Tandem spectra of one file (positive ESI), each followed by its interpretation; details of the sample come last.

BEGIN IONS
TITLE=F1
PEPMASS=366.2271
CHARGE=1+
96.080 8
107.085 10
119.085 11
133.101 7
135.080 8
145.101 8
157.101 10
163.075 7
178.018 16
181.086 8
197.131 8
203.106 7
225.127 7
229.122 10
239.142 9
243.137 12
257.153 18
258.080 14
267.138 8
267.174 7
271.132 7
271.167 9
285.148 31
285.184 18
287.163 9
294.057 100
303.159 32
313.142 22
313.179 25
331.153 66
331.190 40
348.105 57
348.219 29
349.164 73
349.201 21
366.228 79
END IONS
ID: Best ion formula, uncertain: C20H32NO5+. It comes off at 416 s.

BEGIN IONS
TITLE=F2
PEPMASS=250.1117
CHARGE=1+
134.046 3
182.049 100 C6H8N5S+ loss of C5H8
194.049 17 C7H8N5S+ loss of C4H8
250.112 59 precursor
END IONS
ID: [M+H]+ of C11H15N5S; best candidate, uncertain: N-(3-methylbut-2-enyl)-2-methylsulfanyl-7H-purin-6-amine, CSc1nc(NCC=C(C)C)c2[nH]cnc2n1. (p = 0.61). It comes off at 427 s.
Candidates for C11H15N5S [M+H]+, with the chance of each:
- N-(3-methylbut-2-enyl)-2-methylsulfanyl-7H-purin-6-amine, CSc1nc(NCC=C(C)C)c2[nH]cnc2n1, p=0.61
- other, p=0.39

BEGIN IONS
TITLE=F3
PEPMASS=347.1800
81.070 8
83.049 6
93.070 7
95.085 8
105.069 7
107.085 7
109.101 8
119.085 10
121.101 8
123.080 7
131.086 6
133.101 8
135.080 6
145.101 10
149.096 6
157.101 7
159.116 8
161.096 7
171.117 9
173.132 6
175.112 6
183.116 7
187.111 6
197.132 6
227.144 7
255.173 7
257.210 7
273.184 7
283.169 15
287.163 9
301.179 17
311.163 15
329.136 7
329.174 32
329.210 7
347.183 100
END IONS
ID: Low-mass fragments fit 173.132 C13H17+, 171.117 C13H15+, 159.116 C12H15+, 157.101 C12H13+, 149.096 C10H13O+, 135.080 C9H11O+, 131.086 C10H11+, 123.080 C8H11O+, 119.085 C9H11+, 109.101 C8H13+, 107.085 C8H11+, 105.069 C8H9+, 95.085 C7H11+, 93.070 C7H9+, 83.049 C5H7O+, 81.070 C6H9+. It comes off at 436 s.

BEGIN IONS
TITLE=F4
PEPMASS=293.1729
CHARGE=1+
81.070 17 C6H9+
85.065 16 C5H9O+
93.070 21 C7H9+
95.049 17 C6H7O+ loss of C11H18O3
95.085 25 C7H11+ loss of C10H14O4
105.070 21 C8H9+ loss of C9H16O4
107.085 31 C8H11+ loss of C9H14O4
109.065 19 C7H9O+ loss of C10H16O3
109.101 18 C8H13+ loss of C9H12O4
119.085 25 C9H11+ loss of C8H14O4
121.101 25
123.080 20 C8H11O+ loss of C9H14O3
133.101 24
135.080 22 C9H11O+ loss of C8H14O3
145.101 24
147.116 22 C11H15+ loss of C6H10O4
149.096 17 C10H13O+ loss of C7H12O3
157.101 16 C12H13+ loss of C5H12O4
159.117 25 C12H15+ loss of C5H10O4
161.096 16 C11H13O+ loss of C6H12O3
171.116 17 C13H15+ loss of C4H10O4
173.132 24 C13H17+ loss of C4H8O4
187.112 21 C13H15O+ loss of C4H10O3
205.104 18
215.143 17 C15H19O+ loss of C2H6O3
229.123 22 C15H17O2+ loss of C2H8O2
229.158 29 C16H21O+ loss of CH2O2 + H2O
233.117 21 C14H17O3+ loss of C3H8O
233.152 18 C15H21O2+ loss of C2H4O2
247.133 19 C15H19O3+ loss of C2H6O
247.169 26 C16H23O2+ loss of CH2O2
257.153 28 C17H21O2+ loss of 2 H2O
275.128 27
275.163 59 C17H23O3+ loss of H2O
275.199 19
293.173 100 precursor
END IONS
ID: Best ion formula, uncertain: C17H25O4+. This scan alone may not settle the call. (p = 0.82). It comes off at 433 s.

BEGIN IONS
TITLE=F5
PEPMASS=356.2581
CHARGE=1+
81.070 4 C6H9+
93.070 3 C7H9+
95.085 5 C7H11+
105.070 3 C8H9+
107.086 3 C8H11+
109.101 2 C8H13+
119.085 5 C9H11+
121.101 3
133.101 3
143.085 2 C11H11+
145.101 8
148.112 7 C10H14N+
157.101 3 C12H13+ loss of C11H21NO2
159.117 4 C12H15+ loss of C11H19NO2
171.116 4 C13H15+ loss of C10H19NO2
183.116 3 C14H15+ loss of C9H19NO2
185.132 6 C14H17+ loss of C9H17NO2
197.132 3 C15H17+ loss of C8H17NO2
199.147 4 C15H19+ loss of C8H15NO2
211.148 3 C16H19+ loss of C7H15NO2
219.138 3 C14H19O2+ loss of C9H15N
233.153 2 C15H21O2+ loss of C8H13N
247.169 2 C16H23O2+ loss of C7H11N
257.153 3 C17H21O2+ loss of C6H13N
275.163 5
293.174 4
303.158 5
303.194 2
309.219 3
315.156 2
321.169 12
325.214 2 C22H29O2+ loss of CH5N
327.231 20 C22H31O2+ loss of CH3N
338.246 4 C23H32NO+ loss of H2O
339.180 6
356.258 100 precursor
END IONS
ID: Ion C23H34NO2+, likely [M+H]+ of C23H33NO2; structure open. (p = 0.78). It comes off at 436 s.

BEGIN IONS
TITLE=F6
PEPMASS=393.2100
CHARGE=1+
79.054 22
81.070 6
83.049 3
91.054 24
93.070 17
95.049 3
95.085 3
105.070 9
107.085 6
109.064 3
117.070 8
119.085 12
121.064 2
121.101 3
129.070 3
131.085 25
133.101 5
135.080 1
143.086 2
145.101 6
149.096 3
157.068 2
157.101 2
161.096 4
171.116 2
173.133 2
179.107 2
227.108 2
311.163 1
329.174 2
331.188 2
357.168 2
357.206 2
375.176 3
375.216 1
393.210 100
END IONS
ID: Low-mass fragments fit 173.133 C13H17+, 171.116 C13H15+, 157.101 C12H13+, 149.096 C10H13O+, 143.086 C11H11+, 135.080 C9H11O+, 131.085 C10H11+, 129.070 C10H9+, 121.064 C8H9O+, 119.085 C9H11+, 117.070 C9H9+, 109.064 C7H9O+, 107.085 C8H11+, 105.070 C8H9+, 95.085 C7H11+, 95.049 C6H7O+, 93.070 C7H9+, 91.054 C7H7+, 83.049 C5H7O+, 81.070 C6H9+, 79.054 C6H7+. Possible markers: 91.054 (benzyl or tropylium). Tentative formulas, best first: C18H33O9+ (score 0.47, explains 97%). It comes off at 407 s.

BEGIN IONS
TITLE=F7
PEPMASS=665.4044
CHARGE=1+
93.070 41 C7H9+
95.085 42 C7H11+
97.065 37 C6H9O+
105.070 22 C8H9+
107.085 31 C8H11+
109.064 11 C7H9O+
109.101 26 C8H13+
113.096 44 C7H13O+
119.085 39 C9H11+
121.065 19 C8H9O+
121.101 57
123.081 10 C8H11O+
133.101 33
135.080 9 C9H11O+
135.117 34 C10H15+
137.096 62 C9H13O+
143.085 10 C11H11+
145.101 28
147.116 10 C11H15+
149.095 31 C10H13O+
155.106 100 C9H15O2+
157.102 10 C12H13+
159.117 10 C12H15+
161.096 27 C11H13O+
163.112 23 C11H15O+
167.107 27 C10H15O2+
171.117 10 C13H15+
173.132 9 C13H17+
203.143 18 C14H19O+
219.138 17 C14H19O2+
221.153 60 C14H21O2+
239.163 55 C14H23O3+
257.129 10
367.204 24
385.216 59 C27H29O2+
403.225 34 C27H31O3+
END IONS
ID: Best ion formula, uncertain: C40H57O8+. (p = 0.64). It comes off at 435 s.

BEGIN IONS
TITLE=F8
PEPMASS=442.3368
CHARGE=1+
99.080 4 C6H11O+
101.096 3
115.075 13 C6H11O2+
117.091 100 C6H13O2+
175.133 43 C9H19O3+
233.174 15 C12H25O4+
251.185 4
291.216 3
343.191 5
389.194 5
407.212 4
425.310 11 C21H45O8+ loss of NH3
END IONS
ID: Likely PPG (7), CC(O)COC(C)COC(C)COC(C)COC(C)COC(C)COC(C)CO (C21H44O8, [M+NH4]+). Likely class: Organooxygen compounds. (p = 0.74). It comes off at 423 s.
Candidates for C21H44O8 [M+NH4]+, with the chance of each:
- PPG (7), CC(O)COC(C)COC(C)COC(C)COC(C)COC(C)COC(C)CO, p=0.74
- CC(O)COCC(C)OCC(C)OCC(C)OCC(C)OCC(C)OCC(C)O, p=0.04
- other, p=0.22

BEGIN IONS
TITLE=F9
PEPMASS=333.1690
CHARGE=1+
81.070 11 C6H9+
93.070 11 C7H9+
95.085 12 C7H11+
107.085 15 C8H11+
109.064 13 C7H9O+
109.101 11 C8H13+
119.085 16 C9H11+
121.101 14
131.085 10 C10H11+
133.101 11
135.081 10 C9H11O+ loss of C10H14O4
145.101 17
147.081 11 C10H11O+ loss of C9H14O4
147.117 9 C11H15+ loss of C8H10O5
149.096 13 C10H13O+ loss of C9H12O4
157.101 13 C12H13+ loss of C7H12O5
159.116 14 C12H15+ loss of C7H10O5
161.096 11 C11H13O+ loss of C8H12O4
171.116 14 C13H15+ loss of C6H10O5
173.095 10 C12H13O+ loss of C7H12O4
175.111 10 C12H15O+ loss of C7H10O4
183.116 10 C14H15+ loss of C5H10O5
185.132 10 C14H17+ loss of C5H8O5
187.112 12 C13H15O+ loss of C6H10O4
213.127 10 C15H17O+ loss of C4H8O4
227.143 12 C16H19O+ loss of C3H6O4
231.138 10 C15H19O2+ loss of C4H6O3
255.136 13 C17H19O2+ loss of C2H6O3
269.153 17 C18H21O2+ loss of CH2O2 + H2O
273.148 11 C17H21O3+ loss of C2H4O2
287.163 20 C18H23O3+ loss of CH2O2
297.147 15 C19H21O3+ loss of 2 H2O
297.184 13
315.158 30 C19H23O4+ loss of H2O
315.195 33
333.167 100 precursor
END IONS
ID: Composition C19H25O5+; not identified further. (p = 1.00). It comes off at 432 s.

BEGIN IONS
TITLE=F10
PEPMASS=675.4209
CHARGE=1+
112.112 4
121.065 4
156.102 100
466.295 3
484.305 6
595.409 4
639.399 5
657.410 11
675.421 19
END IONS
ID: Mass differences fit H2O to 657.410. Tentative formulas, best first: C37H59N2O9+ (score 0.71, explains 100%). If right, neutral C37H58N2O9, [M+H]+. Assuming C37H59N2O9+: peaks explained: 657.410 C37H57N2O8+, 639.399 C37H55N2O7+, 484.305 C29H42NO5+, 156.102 C8H14NO2+, 112.112 C7H14N+. It comes off at 424 s.

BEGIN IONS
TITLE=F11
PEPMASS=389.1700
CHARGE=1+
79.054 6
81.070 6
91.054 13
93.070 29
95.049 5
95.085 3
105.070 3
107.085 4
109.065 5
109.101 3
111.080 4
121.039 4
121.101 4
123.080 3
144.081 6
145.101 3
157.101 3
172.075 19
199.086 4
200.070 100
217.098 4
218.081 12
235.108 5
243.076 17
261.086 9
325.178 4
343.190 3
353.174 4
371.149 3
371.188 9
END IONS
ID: Tentative formulas, best first: C20H25N2O6+ (score 0.66, explains 89%). If right, neutral C20H24N2O6, [M+H]+. Assuming C20H25N2O6+: fragment formulas: 261.086 C13H13N2O4+, 243.076 C13H11N2O3+, 235.108 C12H15N2O3+, 218.081 C12H12NO3+, 200.070 C12H10NO2+, 172.075 C11H10NO+, 144.081 C10H10N+, 111.080 C7H11O+, 109.065 C7H9O+, 95.049 C6H7O+, 93.070 C7H9+, 91.054 C7H7+, 81.070 C6H9+, 79.054 C6H7+. It comes off at 436 s.

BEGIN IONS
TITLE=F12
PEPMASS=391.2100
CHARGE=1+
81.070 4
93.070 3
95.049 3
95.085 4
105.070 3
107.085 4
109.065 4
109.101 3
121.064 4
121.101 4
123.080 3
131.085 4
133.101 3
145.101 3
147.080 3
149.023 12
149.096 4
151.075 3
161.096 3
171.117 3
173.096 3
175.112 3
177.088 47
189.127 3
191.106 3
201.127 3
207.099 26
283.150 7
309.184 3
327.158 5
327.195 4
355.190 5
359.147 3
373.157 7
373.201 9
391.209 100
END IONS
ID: Best ion formula, uncertain: C22H31O6+. This scan alone may not settle the call. It comes off at 415 s.

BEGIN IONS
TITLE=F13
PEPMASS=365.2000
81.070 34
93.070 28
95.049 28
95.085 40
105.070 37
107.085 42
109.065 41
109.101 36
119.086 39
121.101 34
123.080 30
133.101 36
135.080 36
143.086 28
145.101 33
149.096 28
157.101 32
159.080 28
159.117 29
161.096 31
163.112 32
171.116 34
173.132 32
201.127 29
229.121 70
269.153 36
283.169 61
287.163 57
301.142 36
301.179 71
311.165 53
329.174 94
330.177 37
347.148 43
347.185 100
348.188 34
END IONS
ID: Probably not a sample metabolite as such: calcium adduct ion, CaC16H36NO3Cl+. This scan alone may not settle the call. (p = 0.64). It comes off at 412 s.

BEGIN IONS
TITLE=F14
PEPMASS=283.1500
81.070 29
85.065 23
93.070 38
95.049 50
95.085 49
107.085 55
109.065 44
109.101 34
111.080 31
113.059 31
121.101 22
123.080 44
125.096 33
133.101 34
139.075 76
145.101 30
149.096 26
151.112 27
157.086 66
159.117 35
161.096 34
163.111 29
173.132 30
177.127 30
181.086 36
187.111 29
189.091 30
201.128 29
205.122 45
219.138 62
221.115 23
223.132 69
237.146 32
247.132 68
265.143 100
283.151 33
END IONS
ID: Low-mass fragments fit 173.132 C13H17+, 159.117 C12H15+, 157.086 C8H13O3+, 125.096 C8H13O+, 113.059 C6H9O2+, 111.080 C7H11O+, 109.101 C8H13+, 107.085 C8H11+, 95.085 C7H11+, 93.070 C7H9+, 85.065 C5H9O+, 81.070 C6H9+. It comes off at 403 s.

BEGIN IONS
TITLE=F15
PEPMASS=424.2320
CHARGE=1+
81.070 23 C6H9+
93.070 22 C7H9+
95.049 37 C6H7O+
95.085 27 C7H11+
96.081 54
97.065 18 C6H9O+
105.070 26 C8H9+
107.085 25 C8H11+
119.085 29 C9H11+
121.101 22
133.101 22
145.101 26
149.096 18 C10H13O+
157.101 24 C12H13+
159.117 21 C12H15+
161.096 18 C11H13O+
171.117 19 C13H15+
185.132 18 C14H17+
201.127 21 C14H17O+
297.184 25 C20H25O2+ loss of C2H9NO5
315.158 30 C19H23O4+ loss of C3H11NO3
325.179 49 C21H25O3+ loss of CH9NO4
329.175 18 C20H25O4+ loss of C2H9NO3
343.153 34 C20H23O5+ loss of C2H11NO2
343.190 73 C21H27O4+ loss of CH7NO3
347.186 19 C20H27O5+ loss of C2H7NO2
353.174 40 C22H25O4+ loss of H9NO3
361.161 33
361.204 27
371.147 21
371.185 76 C22H27O5+ loss of 2 H2O + NH3
389.149 57
389.200 100
406.222 22 C22H32NO6+ loss of H2O
407.161 64
407.208 42
END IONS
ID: Composition C22H34NO7+; not identified further. (p = 1.00). It comes off at 412 s.
